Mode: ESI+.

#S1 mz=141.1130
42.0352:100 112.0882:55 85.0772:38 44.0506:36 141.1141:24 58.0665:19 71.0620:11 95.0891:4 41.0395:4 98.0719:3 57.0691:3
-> Best ion formula, uncertain: C6H13N4+. This ion alone may not settle the call. Eluted at 146 s.

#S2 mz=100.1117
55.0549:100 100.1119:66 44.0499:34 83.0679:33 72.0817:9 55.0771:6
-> Losses from the precursor: C2H7N to 55.0549, C4H8 to 44.0499. Ion C6H14N+, likely [M+H]+ of C6H13N; structure open. Estimated probability 0.82. Eluted at 140 s.
Chance of each structure for C6H13N [M+H]+: Hexamethyleneimine, C1CCCNCC1 (0.07); CC1CCCCN1 (0.07); not listed (0.86)

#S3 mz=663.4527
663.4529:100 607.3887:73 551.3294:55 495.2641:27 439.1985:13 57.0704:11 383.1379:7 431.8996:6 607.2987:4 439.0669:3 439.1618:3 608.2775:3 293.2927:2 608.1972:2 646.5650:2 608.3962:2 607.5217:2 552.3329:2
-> Losses from the precursor: C4H8 to 607.3887. Likely Tris(2,4-di-tert-butylphenyl)phosphate, CC(C)(C)c1ccc(OP(=O)(Oc2ccc(C(C)(C)C)cc2C(C)(C)C)Oc2ccc(C(C)(C)C)cc2C(C)(C)C)c(C(C)(C)C)c1 (C42H63O4P, [M+H]+). Class: Organic phosphoric acids and derivatives. Estimated probability 0.76. Eluted at 129 s.
Chance of each structure for C42H63O4P [M+H]+: Tris(2,4-di-tert-butylphenyl)phosphate, CC(C)(C)c1ccc(OP(=O)(Oc2ccc(C(C)(C)C)cc2C(C)(C)C)Oc2ccc(C(C)(C)C)cc2C(C)(C)C)c(C(C)(C)C)c1 (0.76); tris(3,5-ditert-butylphenyl) phosphate, CC(C)(C)c1cc(OP(=O)(Oc2cc(C(C)(C)C)cc(C(C)(C)C)c2)Oc2cc(C(C)(C)C)cc(C(C)(C)C)c2)cc(C(C)(C)C)c1 (0.04); not listed (0.20)

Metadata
Species: Homo sapiens
MS platform: 6545 Q-TOF LC/MS
Sample metadata: blank injection
Study: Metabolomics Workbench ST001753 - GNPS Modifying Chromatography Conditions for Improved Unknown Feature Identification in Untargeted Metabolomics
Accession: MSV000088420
